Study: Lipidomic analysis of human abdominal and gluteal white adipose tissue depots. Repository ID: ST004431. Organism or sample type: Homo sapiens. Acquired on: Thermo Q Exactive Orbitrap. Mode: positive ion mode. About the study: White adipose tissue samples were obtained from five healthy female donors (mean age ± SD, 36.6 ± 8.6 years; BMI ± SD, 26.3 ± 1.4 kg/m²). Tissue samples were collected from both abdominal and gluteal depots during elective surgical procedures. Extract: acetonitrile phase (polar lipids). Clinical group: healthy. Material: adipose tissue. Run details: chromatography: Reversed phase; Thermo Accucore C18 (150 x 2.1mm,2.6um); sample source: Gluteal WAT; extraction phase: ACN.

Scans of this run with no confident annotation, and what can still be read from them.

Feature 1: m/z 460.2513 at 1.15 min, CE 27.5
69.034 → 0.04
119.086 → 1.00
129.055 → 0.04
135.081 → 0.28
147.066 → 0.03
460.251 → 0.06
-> Ion C23H36N2NaO6+, likely [M+Na]+ of C23H36N2O6; structure open. The selected precursor is its M+1 isotope peak. (p = 0.75) The spectrum may be mixed.

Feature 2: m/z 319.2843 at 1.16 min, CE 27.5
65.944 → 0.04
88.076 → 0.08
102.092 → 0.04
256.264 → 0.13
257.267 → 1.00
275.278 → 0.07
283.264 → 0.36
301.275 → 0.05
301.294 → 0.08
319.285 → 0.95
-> Precursor loses 2 H2O to 283.264. Small ions: 88.076 C4H10NO+. The spectrum may be mixed.

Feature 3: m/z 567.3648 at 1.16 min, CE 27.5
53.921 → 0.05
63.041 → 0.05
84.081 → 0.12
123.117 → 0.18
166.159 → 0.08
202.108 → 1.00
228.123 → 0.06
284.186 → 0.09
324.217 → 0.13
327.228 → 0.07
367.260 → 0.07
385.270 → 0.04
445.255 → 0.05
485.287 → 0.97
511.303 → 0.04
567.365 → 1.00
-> Ion C30H51N2O8+, likely [M+H]+ of C30H50N2O8; structure open. (p = 0.74).
Peaks: 84.081: C5H10N+; 123.117: C9H15+; 166.159: C11H20N+; 202.108: C9H16NO4+; 228.123: C11H18NO4+; 284.186: C15H26NO4+; 324.217: C18H30NO4+; 327.228: C17H31N2O4+; 367.260: C20H35N2O4+; 445.255: C21H37N2O8+; 485.287: C24H41N2O8+; 567.365: precursor
